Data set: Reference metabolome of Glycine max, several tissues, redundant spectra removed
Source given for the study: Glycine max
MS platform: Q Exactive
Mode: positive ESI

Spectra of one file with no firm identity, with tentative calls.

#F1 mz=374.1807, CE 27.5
93.070:100 <C7H9+> / 235.132:42 <C14H19O3+> / 107.085:36 <C8H11+> / 121.065:33 <C8H9O+> / 135.080:30 <C9H11O+> / 217.122:30 <C14H17O2+> / 81.070:24 <C6H9+> / 79.054:23 <C6H7+> / 105.070:19 <C8H9+> / 147.117:19 <C11H15+> / 91.054:18 <C7H7+> / 189.127:15 <C13H17O+> / 175.111:14 <C12H15O+> / 171.117:14 <C13H15+> / 109.065:13 <C7H9O+> / 253.143:13 <C14H21O4+> / 145.101:11 <C11H13+> / 157.101:11 <C12H13+> / 199.111:11 <C14H15O+> / 99.044:11 <C5H7O2+> / 173.096:11 <C12H13O+> / 119.085:10 <C9H11+>
ID: Ion C17H28NO8+, likely [M+NH4]+ of C17H24O8; structure open.

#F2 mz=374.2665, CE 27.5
374.266:100 <precursor> / 356.255:51 <C21H35NNaO2+ (H2O lost)> / 109.028:5 <C6H5O2+> / 81.033:2 <C5H5O+> / 81.070:2 <C6H9+>
ID: Best ion formula, uncertain: C21H37NNaO3+.

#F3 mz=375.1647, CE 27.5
93.070:100 <C7H9+> / 81.070:75 <C6H9+> / 121.065:69 <C8H9O+> / 105.070:58 <C8H9+> / 235.133:54 <C14H19O3+> / 107.086:53 <C8H11+> / 217.122:49 <C14H17O2+> / 147.117:48 <C11H15+> / 95.085:46 <C7H11+> / 79.054:43 <C6H7+> / 119.086:39 <C9H11+> / 109.065:36 <C7H9O+> / 133.101:35 <C10H13+> / 91.054:34 <C7H7+> / 95.049:31 <C6H7O+> / 253.143:31 <C14H21O4+> / 175.112:30 <C12H15O+> / 189.127:29 <C13H17O+> / 83.049:26 <C5H7O+> / 99.044:23 <C5H7O2+> / 67.054:23 <C5H7+> / 199.111:22 <C14H15O+>
ID: Tentatively CC(CC=CCC(C)C(CC(=O)O)OC(=O)CC(=O)O)C(O)CC(=O)O or a related isomer (C17H26O9, [M+H]+). Class: Carboxylic acids and derivatives.
Candidates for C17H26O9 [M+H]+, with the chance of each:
  CC(CC=CCC(C)C(CC(=O)O)OC(=O)CC(=O)O)C(O)CC(=O)O 60%
  something else 40%
